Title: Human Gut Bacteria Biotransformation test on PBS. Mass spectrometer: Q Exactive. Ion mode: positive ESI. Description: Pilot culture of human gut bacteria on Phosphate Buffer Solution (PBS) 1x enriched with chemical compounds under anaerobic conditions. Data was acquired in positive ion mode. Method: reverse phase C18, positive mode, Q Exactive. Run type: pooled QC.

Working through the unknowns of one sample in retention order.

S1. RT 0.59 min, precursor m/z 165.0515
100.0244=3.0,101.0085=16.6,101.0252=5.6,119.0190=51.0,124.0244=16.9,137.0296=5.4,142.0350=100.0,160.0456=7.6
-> Reads as magnesium adduct ion (MgC6H9N2O2+). Estimated probability 0.94.

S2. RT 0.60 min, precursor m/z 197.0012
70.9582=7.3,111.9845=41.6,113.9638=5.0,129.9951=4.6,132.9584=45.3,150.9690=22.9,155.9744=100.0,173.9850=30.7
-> Likely inorganic or metal-containing ion. Estimated probability 0.80.

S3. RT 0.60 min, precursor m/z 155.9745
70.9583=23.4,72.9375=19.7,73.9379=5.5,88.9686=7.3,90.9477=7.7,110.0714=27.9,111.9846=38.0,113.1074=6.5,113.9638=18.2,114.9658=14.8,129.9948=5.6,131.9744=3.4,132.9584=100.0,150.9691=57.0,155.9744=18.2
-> Likely inorganic or metal-containing ion. Estimated probability 0.80.

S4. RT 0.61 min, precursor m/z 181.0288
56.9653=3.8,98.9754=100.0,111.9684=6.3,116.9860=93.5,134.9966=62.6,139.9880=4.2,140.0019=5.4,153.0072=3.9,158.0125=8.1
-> Likely inorganic or metal-containing ion. Estimated probability 0.80.

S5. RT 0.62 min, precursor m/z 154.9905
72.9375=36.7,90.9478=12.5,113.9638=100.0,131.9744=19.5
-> Likely inorganic or metal-containing ion. Estimated probability 0.80.

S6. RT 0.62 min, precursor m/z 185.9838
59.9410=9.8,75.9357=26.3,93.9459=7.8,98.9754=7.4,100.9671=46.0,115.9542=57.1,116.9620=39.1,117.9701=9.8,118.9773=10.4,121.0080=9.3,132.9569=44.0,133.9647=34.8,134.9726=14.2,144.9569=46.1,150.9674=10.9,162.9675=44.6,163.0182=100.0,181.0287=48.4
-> Likely inorganic or metal-containing ion. Estimated probability 0.80.

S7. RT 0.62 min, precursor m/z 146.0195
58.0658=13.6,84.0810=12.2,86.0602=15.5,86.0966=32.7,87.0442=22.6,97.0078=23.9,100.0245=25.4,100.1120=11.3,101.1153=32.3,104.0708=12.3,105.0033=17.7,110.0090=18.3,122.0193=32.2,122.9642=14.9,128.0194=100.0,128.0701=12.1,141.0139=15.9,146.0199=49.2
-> Unknown.

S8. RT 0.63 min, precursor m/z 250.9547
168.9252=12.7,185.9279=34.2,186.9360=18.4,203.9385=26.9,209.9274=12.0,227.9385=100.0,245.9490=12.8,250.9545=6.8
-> Likely inorganic or metal-containing ion. Estimated probability 0.80.
